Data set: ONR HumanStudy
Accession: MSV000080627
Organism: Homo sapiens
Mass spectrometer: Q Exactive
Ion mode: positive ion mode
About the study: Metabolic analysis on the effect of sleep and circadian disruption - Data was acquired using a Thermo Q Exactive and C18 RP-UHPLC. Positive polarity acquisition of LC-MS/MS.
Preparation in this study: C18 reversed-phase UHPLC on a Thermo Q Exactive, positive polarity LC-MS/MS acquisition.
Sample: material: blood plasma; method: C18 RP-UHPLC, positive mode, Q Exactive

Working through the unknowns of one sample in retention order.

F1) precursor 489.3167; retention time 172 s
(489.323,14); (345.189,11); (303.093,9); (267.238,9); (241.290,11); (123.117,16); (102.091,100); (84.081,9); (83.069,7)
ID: By mass alone: 123.117 C9H15+, 84.081 C5H10N+.

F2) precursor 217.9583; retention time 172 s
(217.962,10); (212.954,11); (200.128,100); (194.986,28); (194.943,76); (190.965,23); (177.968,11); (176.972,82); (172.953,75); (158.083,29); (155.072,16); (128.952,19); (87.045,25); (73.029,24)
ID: Likely inorganic or metal-containing ion. Estimated probability 0.80.

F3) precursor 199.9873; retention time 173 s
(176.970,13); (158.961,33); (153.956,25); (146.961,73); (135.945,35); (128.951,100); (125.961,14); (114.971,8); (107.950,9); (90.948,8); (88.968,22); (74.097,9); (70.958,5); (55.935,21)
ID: Likely inorganic or metal-containing ion. Estimated probability 0.80.

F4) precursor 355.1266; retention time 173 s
(355.132,50); (333.857,8); (324.108,18) [C16H17N2NaO4+•]; (323.099,100) [C16H16N2NaO4+ loss of CH4O]; (319.307,5); (308.902,9); (279.113,10) [C17H15N2O2+ loss of H5NaO3]; (202.109,10); (190.954,5); (147.118,5); (136.949,5); (123.118,10); (95.086,7) [C7H11+]; (81.070,12) [C6H9+]
ID: Ion formula probably C17H20N2NaO5+. Estimated probability 0.77.

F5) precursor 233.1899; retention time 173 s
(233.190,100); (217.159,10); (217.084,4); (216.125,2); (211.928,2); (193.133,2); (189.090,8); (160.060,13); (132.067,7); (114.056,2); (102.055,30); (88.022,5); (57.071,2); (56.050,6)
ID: Ion formula probably C16H25O+. This spectrum alone may not be enough to confirm it.

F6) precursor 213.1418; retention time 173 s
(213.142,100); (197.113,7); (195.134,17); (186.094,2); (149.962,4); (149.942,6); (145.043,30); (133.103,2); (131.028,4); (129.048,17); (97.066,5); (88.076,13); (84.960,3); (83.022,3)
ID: Unknown.

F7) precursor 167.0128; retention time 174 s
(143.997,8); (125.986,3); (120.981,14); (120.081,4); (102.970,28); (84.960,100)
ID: Likely inorganic or metal-containing ion. Estimated probability 0.80.

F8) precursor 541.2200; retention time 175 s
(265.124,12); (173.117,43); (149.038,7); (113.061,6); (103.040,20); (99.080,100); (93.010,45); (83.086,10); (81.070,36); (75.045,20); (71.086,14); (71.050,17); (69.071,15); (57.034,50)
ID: By mass alone: 83.086 C6H11+, 81.070 C6H9+, 75.045 C3H7O2+, 71.086 C5H11+, 71.050 C4H7O+, 69.071 C5H9+, 57.034 C3H5O+.

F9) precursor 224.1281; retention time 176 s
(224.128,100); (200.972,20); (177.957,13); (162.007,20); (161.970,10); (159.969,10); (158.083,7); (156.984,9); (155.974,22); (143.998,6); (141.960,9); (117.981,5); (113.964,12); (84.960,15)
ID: Unassigned.

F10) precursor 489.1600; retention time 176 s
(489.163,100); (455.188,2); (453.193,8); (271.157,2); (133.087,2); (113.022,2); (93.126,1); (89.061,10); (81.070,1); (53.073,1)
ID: By mass alone: 133.087 C6H13O3+, 89.061 C4H9O2+, 81.070 C6H9+.

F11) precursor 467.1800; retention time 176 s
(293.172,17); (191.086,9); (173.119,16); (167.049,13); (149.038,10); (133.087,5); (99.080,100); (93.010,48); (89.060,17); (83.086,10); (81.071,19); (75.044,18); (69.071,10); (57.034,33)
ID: By mass alone: 89.060 C4H9O2+, 83.086 C6H11+, 81.071 C6H9+, 75.044 C3H7O2+, 69.071 C5H9+, 57.034 C3H5O+.

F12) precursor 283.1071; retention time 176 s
(283.106,49) [C16H15N2O3+ (precursor)]; (255.113,12) [C15H15N2O2+ loss of CO]; (241.096,100) [C14H13N2O2+ loss of C2H2O]; (240.092,17); (229.100,25); (226.074,39) [C13H10N2O2+•]; (213.104,10); (123.118,10); (106.066,21) [C7H8N+ loss of C9H7NO3]; (97.102,18); (95.086,19); (69.070,17) [C5H9+]; (57.070,14) [C4H9+]; (55.055,16) [C4H7+]
ID: Ion formula probably C16H15N2O3+. This ion alone may not settle the call. Estimated probability 0.59.

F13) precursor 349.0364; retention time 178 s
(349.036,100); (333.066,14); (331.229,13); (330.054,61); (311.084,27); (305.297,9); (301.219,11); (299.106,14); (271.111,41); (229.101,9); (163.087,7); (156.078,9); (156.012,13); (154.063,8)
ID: Ion formula probably C12H14KN4O4S+. A better scan would help confirm this. Some main peaks are unassigned, so the spectrum may be mixed.

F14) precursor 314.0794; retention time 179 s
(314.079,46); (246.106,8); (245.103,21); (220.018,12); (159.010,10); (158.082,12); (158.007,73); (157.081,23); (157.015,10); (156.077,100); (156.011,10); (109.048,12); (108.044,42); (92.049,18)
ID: By mass alone: 158.082 C7H12NO3+, 92.049 C6H6N+. Ranked ion formulas (unconfirmed): C12H16N3O5S+ (score 0.10, explains 81%).

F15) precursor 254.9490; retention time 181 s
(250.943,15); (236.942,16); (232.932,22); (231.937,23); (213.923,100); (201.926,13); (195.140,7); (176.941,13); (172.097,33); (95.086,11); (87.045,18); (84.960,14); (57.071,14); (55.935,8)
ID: Likely inorganic or metal-containing ion. A better scan would help confirm this. Estimated probability 0.78.

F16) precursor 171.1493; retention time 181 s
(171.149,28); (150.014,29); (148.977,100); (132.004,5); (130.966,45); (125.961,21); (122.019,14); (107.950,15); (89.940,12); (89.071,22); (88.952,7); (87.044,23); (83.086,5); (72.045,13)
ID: Ion formula probably C9H19N2O+. Some main peaks are unassigned, so the spectrum may be mixed.

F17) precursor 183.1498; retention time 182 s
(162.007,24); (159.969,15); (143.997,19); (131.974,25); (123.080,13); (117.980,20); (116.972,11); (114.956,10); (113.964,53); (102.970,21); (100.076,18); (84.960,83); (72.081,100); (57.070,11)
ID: Ion C10H19N2O+, likely [M+H]+ of C10H18N2O; structure open. Some main peaks are unassigned, so the spectrum may be mixed.

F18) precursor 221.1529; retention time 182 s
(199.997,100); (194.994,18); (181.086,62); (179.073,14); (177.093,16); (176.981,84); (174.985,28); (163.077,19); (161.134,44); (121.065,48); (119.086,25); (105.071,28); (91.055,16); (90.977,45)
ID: Ion formula probably C14H21O2+. Some main peaks are unassigned, so the spectrum may be mixed.

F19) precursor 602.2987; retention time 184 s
(341.309,7); (238.916,6); (204.087,68) [C8H14NO5+]; (186.079,24); (168.067,36); (144.067,14); (139.060,7); (138.055,100) [C7H8NO2+]; (126.055,51) [C6H8NO2+]; (73.912,5); (54.896,5)
ID: Ion formula probably C29H48NO10S+. Estimated probability 0.61.

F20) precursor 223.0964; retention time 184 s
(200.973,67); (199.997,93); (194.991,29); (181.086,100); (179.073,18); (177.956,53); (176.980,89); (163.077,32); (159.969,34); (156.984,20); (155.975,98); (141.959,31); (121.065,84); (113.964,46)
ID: Ion C12H15O4+, likely [M+H]+ of C12H14O4; structure open. Some main peaks are unassigned, so the spectrum may be mixed.

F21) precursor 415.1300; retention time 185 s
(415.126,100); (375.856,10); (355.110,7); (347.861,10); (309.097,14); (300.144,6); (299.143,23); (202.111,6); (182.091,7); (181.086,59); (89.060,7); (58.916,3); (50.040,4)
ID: Mass differences fit C2H4O2 to 355.110. By mass alone: 89.060 C4H9O2+.

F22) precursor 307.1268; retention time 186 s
(289.117,11) [C15H17N2O4+ loss of H2O]; (276.110,10); (275.102,45) [C14H15N2O4+ loss of CH4O]; (241.168,9); (230.104,8) [C10H16NO5+ loss of C5H3N]; (229.097,51) [C13H13N2O2+ loss of C2H6O3]; (220.909,5); (202.110,7); (163.112,7) [C11H15O+ loss of C4H4N2O4]; (145.124,5); (123.118,7); (102.091,10) [C5H12NO+]; (73.065,100) [C4H9O+]; (55.055,14) [C4H7+]
ID: Ion C15H19N2O5+, likely [M+H]+ of C15H18N2O5; structure open. A better scan would help confirm this. Estimated probability 0.73.

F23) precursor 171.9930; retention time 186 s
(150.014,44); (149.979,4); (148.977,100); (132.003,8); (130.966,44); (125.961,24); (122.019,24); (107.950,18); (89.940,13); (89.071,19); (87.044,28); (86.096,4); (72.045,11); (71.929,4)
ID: Likely inorganic or metal-containing ion. A better scan would help confirm this. Estimated probability 0.78.

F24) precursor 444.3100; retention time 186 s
(444.310,100) [C27H42NO4+ (precursor)]; (299.142,16); (280.739,4); (187.148,28) [C14H19+]; (145.103,6); (132.090,4); (95.086,5) [C7H11+]; (93.071,4) [C7H9+]; (89.060,5); (84.009,3) [C3H2NO2+]
ID: Ion formula probably C27H42NO4+. Estimated probability 0.68.
Structure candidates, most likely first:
- CCC1(C)OC23CCC4C(CCC5CC6(CCC54C)CC6C(=O)NCC(=O)O)C2CCC13 as [M+H]+: 7%
- CC1(C2C(=O)CC3(C)C4CCC5C(C)(C)C(=O)CCC56CC46CCC23C)CCC(=O)O1 as [M+NH4]+: 3%
- something else: 90%

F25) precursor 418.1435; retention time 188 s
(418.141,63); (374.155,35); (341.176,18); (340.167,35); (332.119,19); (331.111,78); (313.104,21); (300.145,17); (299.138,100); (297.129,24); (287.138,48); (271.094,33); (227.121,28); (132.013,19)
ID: Mass differences fit CO2 to 374.155.

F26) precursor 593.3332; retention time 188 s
(593.334,19) [C33H45N4O6+ (precursor)]; (469.264,7); (468.259,9); (345.176,23); (344.172,100) [C19H24N2O4+•]; (344.133,4); (343.164,37) [C19H23N2O4+]
ID: Tentatively Urobilinogen, CCC1=C(C)C(Cc2[nH]c(Cc3[nH]c(CC4NC(=O)C(C)=C4CC)c(C)c3CCC(=O)O)c(CCC(=O)O)c2C)NC1=O (C33H44N4O6, [M+H]+). Likely class: Tetrapyrroles and derivatives. Estimated probability 0.60.
Structure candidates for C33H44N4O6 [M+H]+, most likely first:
- Urobilinogen, CCC1=C(C)C(Cc2[nH]c(Cc3[nH]c(CC4NC(=O)C(C)=C4CC)c(C)c3CCC(=O)O)c(CCC(=O)O)c2C)NC1=O: 60%
- CCC=C(C)C(Cc1[nH]c(C=C2N=C(CC3NC(=O)C(C)=C3CC)C(C)=C2CCC(=O)O)c(CCC(=O)O)c1C)NC=O: 4%
- something else: 36%

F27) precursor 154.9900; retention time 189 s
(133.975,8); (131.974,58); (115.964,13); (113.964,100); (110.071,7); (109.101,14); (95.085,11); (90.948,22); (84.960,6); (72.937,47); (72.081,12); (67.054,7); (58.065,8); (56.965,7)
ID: Likely inorganic or metal-containing ion. Estimated probability 0.80.

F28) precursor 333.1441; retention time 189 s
(333.143,67) [C17H21N2O5+ (precursor)]; (315.132,35) [C17H19N2O4+ loss of H2O]; (287.138,18) [C16H19N2O3+ loss of CH2O2]; (243.115,15); (216.105,14); (190.089,16); (174.091,24) [C11H12NO+ loss of C6H9NO4]; (161.073,15); (136.076,18) [C8H10NO+ loss of C9H11NO4]; (124.112,56) [C8H14N+]; (118.086,67) [C5H12NO2+]; (85.028,100) [C4H5O2+]; (81.071,13) [C6H9+]; (56.050,24) [C3H6N+]
ID: Ion formula probably C17H21N2O5+. This ion alone may not settle the call. Estimated probability 0.79.

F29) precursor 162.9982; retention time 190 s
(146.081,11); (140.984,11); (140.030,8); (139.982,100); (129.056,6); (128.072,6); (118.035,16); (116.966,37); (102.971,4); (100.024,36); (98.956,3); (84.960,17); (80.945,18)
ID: Likely inorganic or metal-containing ion. A better scan would help confirm this. Estimated probability 0.78.
